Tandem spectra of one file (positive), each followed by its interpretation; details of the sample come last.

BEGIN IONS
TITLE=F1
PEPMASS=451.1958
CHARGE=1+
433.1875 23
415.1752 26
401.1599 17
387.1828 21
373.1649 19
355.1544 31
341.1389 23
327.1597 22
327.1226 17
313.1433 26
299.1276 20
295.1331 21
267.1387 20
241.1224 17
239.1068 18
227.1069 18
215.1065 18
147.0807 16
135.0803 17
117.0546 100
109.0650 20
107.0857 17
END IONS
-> Ion formula probably C23H31O9+. Confidence 0.86. Elutes at 6.5 min.
Annotated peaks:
  m/z 107.0857 C8H11+
  m/z 109.0650 C7H9O+
  m/z 117.0546 C5H9O3+
  m/z 135.0803 C9H11O+
  m/z 147.0807 C10H11O+
  m/z 215.1065 C14H15O2+
  m/z 227.1069 C15H15O2+
  m/z 239.1068 C16H15O2+
  m/z 241.1224 C16H17O2+
  m/z 267.1387 C18H19O2+
  m/z 299.1276 C18H19O4+
  m/z 313.1433 C19H21O4+
  m/z 327.1597 C20H23O4+
  m/z 341.1389 C20H21O5+
  m/z 355.1544 C21H23O5+ loss of C2H8O4
  m/z 373.1649 C21H25O6+ loss of C2H6O3
  m/z 401.1599 C22H25O7+ loss of CH6O2
  m/z 415.1752 C23H27O7+ loss of 2 H2O

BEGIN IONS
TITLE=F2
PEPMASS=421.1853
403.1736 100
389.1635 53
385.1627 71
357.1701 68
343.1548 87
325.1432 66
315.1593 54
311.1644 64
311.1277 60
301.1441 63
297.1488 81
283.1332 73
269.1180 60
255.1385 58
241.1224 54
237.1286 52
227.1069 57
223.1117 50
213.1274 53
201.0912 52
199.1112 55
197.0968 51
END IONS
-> C22H29O8+; most likely C22H28O8 as [M+H]+. No structure assigned. Confidence 0.86. Elutes at 6.5 min.
Annotated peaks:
  m/z 197.0968 C14H13O+
  m/z 199.1112 C14H15O+
  m/z 201.0912 C13H13O2+
  m/z 213.1274 C15H17O+
  m/z 223.1117 C16H15O+
  m/z 227.1069 C15H15O2+
  m/z 241.1224 C16H17O2+
  m/z 255.1385 C17H19O2+
  m/z 269.1180 C17H17O3+
  m/z 283.1332 C18H19O3+
  m/z 297.1488 C19H21O3+
  m/z 301.1441 C18H21O4+
  m/z 311.1277 C19H19O4+
  m/z 311.1644 C20H23O3+
  m/z 315.1593 C19H23O4+
  m/z 325.1432 C20H21O4+ loss of C2H8O4
  m/z 343.1548 C20H23O5+ loss of C2H6O3
  m/z 357.1701 C21H25O5+ loss of CH2O2 + H2O

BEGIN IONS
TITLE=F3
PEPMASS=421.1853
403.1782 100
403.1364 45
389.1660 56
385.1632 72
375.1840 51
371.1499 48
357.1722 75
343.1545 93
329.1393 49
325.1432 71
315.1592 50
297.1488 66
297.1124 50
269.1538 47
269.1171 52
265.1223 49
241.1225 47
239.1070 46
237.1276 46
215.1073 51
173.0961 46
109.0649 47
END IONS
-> C22H29O8+; most likely C22H28O8 as [M+H]+. No structure assigned. Confidence 0.93. Elutes at 6.0 min.
Annotated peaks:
  m/z 109.0649 C7H9O+
  m/z 173.0961 C12H13O+
  m/z 215.1073 C14H15O2+
  m/z 237.1276 C17H17O+
  m/z 239.1070 C16H15O2+
  m/z 241.1225 C16H17O2+
  m/z 269.1171 C17H17O3+
  m/z 269.1538 C18H21O2+
  m/z 297.1488 C19H21O3+
  m/z 315.1592 C19H23O4+
  m/z 325.1432 C20H21O4+ loss of C2H8O4
  m/z 329.1393 C19H21O5+ loss of C3H8O3
  m/z 343.1545 C20H23O5+ loss of C2H6O3
  m/z 371.1499 C21H23O6+ loss of CH6O2

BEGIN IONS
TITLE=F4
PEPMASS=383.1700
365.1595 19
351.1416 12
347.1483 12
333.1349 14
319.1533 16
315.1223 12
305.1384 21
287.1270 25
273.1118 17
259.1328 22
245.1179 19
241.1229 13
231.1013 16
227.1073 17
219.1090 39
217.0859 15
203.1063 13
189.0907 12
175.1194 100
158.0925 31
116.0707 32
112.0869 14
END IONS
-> C19H27O8+; most likely C19H26O8 as [M+H]+. No structure assigned. Confidence 0.70. Elutes at 6.1 min.
Possible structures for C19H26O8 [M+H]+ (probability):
  0.21 Spathulin, C=C1C(=O)OC2C(OC(C)=O)C(C)C3C(O)CC(O)C3(C)C(OC(C)=O)C12
  0.18 C=C1C(=O)OC2CC3(C)C(O)CCC(O)(COC(C)=O)C3C(OC(C)=O)C12
  0.06 C=C1C(=O)OC2C(O)C(C)C3C(OC(C)=O)CC(O)C3(C)C(OC(C)=O)C12
  0.55 not listed
Annotated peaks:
  m/z 189.0907 C12H13O2+
  m/z 203.1063 C13H15O2+
  m/z 217.0859 C13H13O3+
  m/z 231.1013 C14H15O3+
  m/z 241.1229 C16H17O2+
  m/z 245.1179 C15H17O3+
  m/z 259.1328 C16H19O3+
  m/z 273.1118 C16H17O4+
  m/z 287.1270 C17H19O4+ loss of C2H8O4
  m/z 305.1384 C17H21O5+ loss of C2H6O3
  m/z 315.1223 C18H19O5+ loss of CH8O3
  m/z 319.1533 C18H23O5+ loss of CH2O2 + H2O
  m/z 347.1483 C19H23O6+ loss of 2 H2O
  m/z 365.1595 C19H25O7+ loss of H2O

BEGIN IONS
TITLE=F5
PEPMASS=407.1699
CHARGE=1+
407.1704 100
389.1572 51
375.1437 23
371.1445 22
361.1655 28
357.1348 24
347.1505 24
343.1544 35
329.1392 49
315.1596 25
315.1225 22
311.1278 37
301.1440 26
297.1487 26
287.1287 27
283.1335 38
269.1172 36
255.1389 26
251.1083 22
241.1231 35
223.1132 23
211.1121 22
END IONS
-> C21H27O8+; most likely C21H26O8 as [M+H]+. No structure assigned. Confidence 0.93. Elutes at 6.2 min.
Annotated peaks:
  m/z 211.1121 C15H15O+
  m/z 241.1231 C16H17O2+
  m/z 255.1389 C17H19O2+
  m/z 269.1172 C17H17O3+
  m/z 283.1335 C18H19O3+
  m/z 287.1287 C17H19O4+
  m/z 297.1487 C19H21O3+
  m/z 301.1440 C18H21O4+
  m/z 311.1278 C19H19O4+ loss of C2H8O4
  m/z 315.1225 C18H19O5+ loss of C3H8O3
  m/z 315.1596 C19H23O4+ loss of C2H4O4
  m/z 329.1392 C19H21O5+ loss of C2H6O3
  m/z 343.1544 C20H23O5+ loss of CH2O2 + H2O
  m/z 361.1655 C20H25O6+ loss of CH2O2
  m/z 375.1437 C20H23O7+ loss of CH4O
  m/z 407.1704 precursor

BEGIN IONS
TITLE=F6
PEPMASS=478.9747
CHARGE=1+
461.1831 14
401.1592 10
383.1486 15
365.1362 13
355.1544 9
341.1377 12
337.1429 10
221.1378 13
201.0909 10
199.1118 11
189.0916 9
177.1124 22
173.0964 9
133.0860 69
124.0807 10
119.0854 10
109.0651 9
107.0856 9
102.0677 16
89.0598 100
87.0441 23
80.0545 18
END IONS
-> Low-mass fragments fit 133.0860 C6H13O3+, 119.0854 C9H11+, 109.0651 C7H9O+, 107.0856 C8H11+, 89.0598 C4H9O2+, 87.0441 C4H7O2+. Often a marker: 133.0860 (polyethylene glycol unit), 89.0598 (polyethylene glycol unit); isomers are possible. Elutes at 6.2 min.

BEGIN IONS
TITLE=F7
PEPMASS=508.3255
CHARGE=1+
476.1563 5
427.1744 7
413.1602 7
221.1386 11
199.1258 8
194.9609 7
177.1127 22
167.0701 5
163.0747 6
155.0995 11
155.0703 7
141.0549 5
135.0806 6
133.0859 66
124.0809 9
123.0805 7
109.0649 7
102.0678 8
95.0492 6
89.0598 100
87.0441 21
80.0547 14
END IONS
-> Ion formula probably C28H46NO7+. This scan alone may not settle the call. Confidence 0.74. Elutes at 6.3 min.
Annotated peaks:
  m/z 87.0441 C4H7O2+
  m/z 95.0492 C6H7O+
  m/z 109.0649 C7H9O+
  m/z 123.0805 C8H11O+
  m/z 135.0806 C9H11O+
  m/z 141.0549 C7H9O3+
  m/z 155.0703 C8H11O3+
  m/z 163.0747 C10H11O2+
  m/z 167.0701 C9H11O3+

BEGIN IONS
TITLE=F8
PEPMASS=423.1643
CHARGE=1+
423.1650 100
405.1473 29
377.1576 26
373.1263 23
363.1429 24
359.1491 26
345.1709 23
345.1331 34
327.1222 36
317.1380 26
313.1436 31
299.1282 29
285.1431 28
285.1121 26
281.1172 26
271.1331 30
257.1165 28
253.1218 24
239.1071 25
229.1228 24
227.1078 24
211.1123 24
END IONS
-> C21H27O9+; most likely C21H26O9 as [M+H]+. No structure assigned. Confidence 0.88. Elutes at 6.1 min.
Annotated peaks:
  m/z 211.1123 C15H15O+
  m/z 229.1228 C15H17O2+
  m/z 239.1071 C16H15O2+
  m/z 253.1218 C17H17O2+
  m/z 257.1165 C16H17O3+
  m/z 271.1331 C17H19O3+
  m/z 281.1172 C18H17O3+
  m/z 285.1121 C17H17O4+
  m/z 299.1282 C18H19O4+
  m/z 313.1436 C19H21O4+
  m/z 317.1380 C18H21O5+
  m/z 327.1222 C19H19O5+ loss of C2H8O4
  m/z 345.1331 C19H21O6+ loss of C2H6O3
  m/z 345.1709 C20H25O5+ loss of CH2O4
  m/z 359.1491 C20H23O6+ loss of CH2O2 + H2O
  m/z 363.1429 C19H23O7+ loss of C2H4O2
  m/z 423.1650 precursor

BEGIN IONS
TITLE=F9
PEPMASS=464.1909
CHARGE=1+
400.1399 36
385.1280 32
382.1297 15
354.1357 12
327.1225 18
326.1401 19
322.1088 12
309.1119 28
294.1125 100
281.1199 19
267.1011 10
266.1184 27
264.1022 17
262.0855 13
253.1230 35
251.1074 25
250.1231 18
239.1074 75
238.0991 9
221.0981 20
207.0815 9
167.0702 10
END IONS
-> Unassigned. Elutes at 6.0 min.

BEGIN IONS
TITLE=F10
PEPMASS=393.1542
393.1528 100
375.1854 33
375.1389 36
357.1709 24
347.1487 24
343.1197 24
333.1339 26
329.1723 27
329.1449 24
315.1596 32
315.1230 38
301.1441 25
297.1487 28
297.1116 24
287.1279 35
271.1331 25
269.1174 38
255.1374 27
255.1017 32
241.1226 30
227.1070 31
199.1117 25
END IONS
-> C20H25O8+; most likely C20H24O8 as [M+H]+. No structure assigned. Confidence 0.88. Elutes at 6.2 min.
Annotated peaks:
  m/z 199.1117 C14H15O+
  m/z 227.1070 C15H15O2+
  m/z 241.1226 C16H17O2+
  m/z 255.1017 C16H15O3+
  m/z 255.1374 C17H19O2+
  m/z 269.1174 C17H17O3+
  m/z 271.1331 C17H19O3+
  m/z 287.1279 C17H19O4+
  m/z 297.1116 C18H17O4+ loss of C2H8O4
  m/z 297.1487 C19H21O3+ loss of CH4O5
  m/z 301.1441 C18H21O4+ loss of C2H4O4
  m/z 315.1230 C18H19O5+ loss of C2H6O3
  m/z 315.1596 C19H23O4+ loss of CH2O4
  m/z 333.1339 C18H21O6+ loss of C2H4O2
  m/z 347.1487 C19H23O6+ loss of CH2O2
  m/z 393.1528 precursor

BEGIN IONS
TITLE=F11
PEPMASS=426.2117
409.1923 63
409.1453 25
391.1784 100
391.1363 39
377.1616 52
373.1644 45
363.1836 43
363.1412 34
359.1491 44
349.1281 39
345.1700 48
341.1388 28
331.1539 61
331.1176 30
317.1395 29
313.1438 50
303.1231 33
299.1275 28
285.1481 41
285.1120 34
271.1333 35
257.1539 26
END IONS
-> C21H32NO8+; most likely C21H28O8 as [M+NH4]+. No structure assigned. Confidence 0.96. Elutes at 6.4 min.
Annotated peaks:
  m/z 257.1539 C17H21O2+
  m/z 285.1481 C18H21O3+
  m/z 299.1275 C18H19O4+
  m/z 313.1438 C19H21O4+
  m/z 317.1395 C18H21O5+
  m/z 331.1176 C18H19O6+ loss of C3H13NO2
  m/z 331.1539 C19H23O5+ loss of C2H9NO3
  m/z 341.1388 C20H21O5+ loss of CH11NO3
  m/z 345.1700 C20H25O5+ loss of CH7NO3
  m/z 349.1281 C18H21O7+ loss of C3H11NO
  m/z 359.1491 C20H23O6+ loss of CH9NO2
  m/z 373.1644 C21H25O6+ loss of 2 H2O + NH3

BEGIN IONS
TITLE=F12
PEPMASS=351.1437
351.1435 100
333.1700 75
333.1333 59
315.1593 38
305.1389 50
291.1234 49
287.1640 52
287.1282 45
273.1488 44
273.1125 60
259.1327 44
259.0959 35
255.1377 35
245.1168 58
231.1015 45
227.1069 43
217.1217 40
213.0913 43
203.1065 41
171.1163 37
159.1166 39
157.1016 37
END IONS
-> C18H23O7+; most likely C18H22O7 as [M+H]+. No structure assigned. Confidence 0.89. Elutes at 6.1 min.
Annotated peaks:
  m/z 157.1016 C12H13+
  m/z 159.1166 C12H15+
  m/z 171.1163 C13H15+
  m/z 203.1065 C13H15O2+
  m/z 213.0913 C14H13O2+
  m/z 217.1217 C14H17O2+
  m/z 227.1069 C15H15O2+
  m/z 231.1015 C14H15O3+
  m/z 245.1168 C15H17O3+
  m/z 255.1377 C17H19O2+ loss of CH4O5
  m/z 259.0959 C15H15O4+ loss of C3H8O3
  m/z 259.1327 C16H19O3+ loss of C2H4O4
  m/z 273.1125 C16H17O4+ loss of C2H6O3
  m/z 273.1488 C17H21O3+ loss of CH2O4
  m/z 287.1282 C17H19O4+ loss of CH2O2 + H2O
  m/z 291.1234 C16H19O5+ loss of C2H4O2
  m/z 305.1389 C17H21O5+ loss of CH2O2
  m/z 333.1333 C18H21O6+ loss of H2O
  m/z 351.1435 precursor

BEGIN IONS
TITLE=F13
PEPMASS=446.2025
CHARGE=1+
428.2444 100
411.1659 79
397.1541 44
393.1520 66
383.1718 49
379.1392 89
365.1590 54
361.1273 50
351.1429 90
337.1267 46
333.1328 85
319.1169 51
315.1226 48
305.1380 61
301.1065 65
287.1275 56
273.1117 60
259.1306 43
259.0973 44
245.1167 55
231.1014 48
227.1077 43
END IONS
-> C20H32NO10+; most likely C20H28O10 as [M+NH4]+. No structure assigned. Confidence 0.89. Elutes at 6.0 min.
Annotated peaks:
  m/z 227.1077 C15H15O2+
  m/z 231.1014 C14H15O3+
  m/z 245.1167 C15H17O3+
  m/z 287.1275 C17H19O4+
  m/z 301.1065 C17H17O5+
  m/z 305.1380 C17H21O5+
  m/z 315.1226 C18H19O5+
  m/z 319.1169 C17H19O6+
  m/z 333.1328 C18H21O6+
  m/z 351.1429 C18H23O7+ loss of C2H9NO3
  m/z 361.1273 C19H21O7+ loss of CH11NO3
  m/z 365.1590 C19H25O7+ loss of CH7NO3
  m/z 379.1392 C19H23O8+ loss of CH9NO2
  m/z 411.1659 C20H27O9+ loss of H2O + NH3

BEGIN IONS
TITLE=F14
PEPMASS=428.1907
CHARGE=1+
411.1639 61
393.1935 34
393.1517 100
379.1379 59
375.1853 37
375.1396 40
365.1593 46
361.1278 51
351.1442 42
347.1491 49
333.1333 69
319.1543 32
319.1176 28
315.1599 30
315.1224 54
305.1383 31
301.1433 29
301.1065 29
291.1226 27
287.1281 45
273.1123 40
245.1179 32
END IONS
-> C20H30NO9+; most likely C20H26O9 as [M+NH4]+. No structure assigned. Confidence 0.95. Elutes at 6.1 min.
Annotated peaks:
  m/z 245.1179 C15H17O3+
  m/z 287.1281 C17H19O4+
  m/z 291.1226 C16H19O5+
  m/z 301.1065 C17H17O5+
  m/z 301.1433 C18H21O4+
  m/z 305.1383 C17H21O5+
  m/z 315.1224 C18H19O5+
  m/z 315.1599 C19H23O4+
  m/z 319.1176 C17H19O6+
  m/z 319.1543 C18H23O5+
  m/z 333.1333 C18H21O6+ loss of C2H9NO3
  m/z 347.1491 C19H23O6+ loss of CH7NO3
  m/z 351.1442 C18H23O7+ loss of C2H7NO2
  m/z 361.1278 C19H21O7+ loss of CH9NO2
  m/z 365.1593 C19H25O7+ loss of CH5NO2
  m/z 379.1379 C19H23O8+ loss of CH7NO
  m/z 411.1639 C20H27O9+ loss of NH3

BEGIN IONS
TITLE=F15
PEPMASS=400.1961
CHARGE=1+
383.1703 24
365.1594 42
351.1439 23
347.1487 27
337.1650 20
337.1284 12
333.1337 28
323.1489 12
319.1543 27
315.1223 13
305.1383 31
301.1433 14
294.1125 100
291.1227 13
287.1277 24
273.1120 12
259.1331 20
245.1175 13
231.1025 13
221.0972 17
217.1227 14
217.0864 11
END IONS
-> C19H30NO8+; most likely C19H26O8 as [M+NH4]+. No structure assigned. Confidence 0.96. Elutes at 6.3 min.
Annotated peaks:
  m/z 217.0864 C13H13O3+
  m/z 217.1227 C14H17O2+
  m/z 259.1331 C16H19O3+
  m/z 273.1120 C16H17O4+
  m/z 287.1277 C17H19O4+
  m/z 291.1227 C16H19O5+
  m/z 301.1433 C18H21O4+ loss of CH9NO4
  m/z 305.1383 C17H21O5+ loss of C2H9NO3
  m/z 315.1223 C18H19O5+ loss of CH11NO3
  m/z 319.1543 C18H23O5+ loss of CH7NO3
  m/z 323.1489 C17H23O6+ loss of C2H7NO2
  m/z 333.1337 C18H21O6+ loss of CH9NO2
  m/z 337.1284 C17H21O7+ loss of C2H9NO
  m/z 337.1650 C18H25O6+ loss of CH5NO2
  m/z 347.1487 C19H23O6+ loss of 2 H2O + NH3
  m/z 351.1439 C18H23O7+ loss of CH7NO
  m/z 365.1594 C19H25O7+ loss of H2O + NH3
  m/z 383.1703 C19H27O8+ loss of NH3

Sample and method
Source given for the study: environmental samples
MS platform: Q Exactive
Run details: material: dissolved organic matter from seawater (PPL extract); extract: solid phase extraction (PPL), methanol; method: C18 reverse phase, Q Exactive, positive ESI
Project: Lab ETNP 2017 and 2018
MassIVE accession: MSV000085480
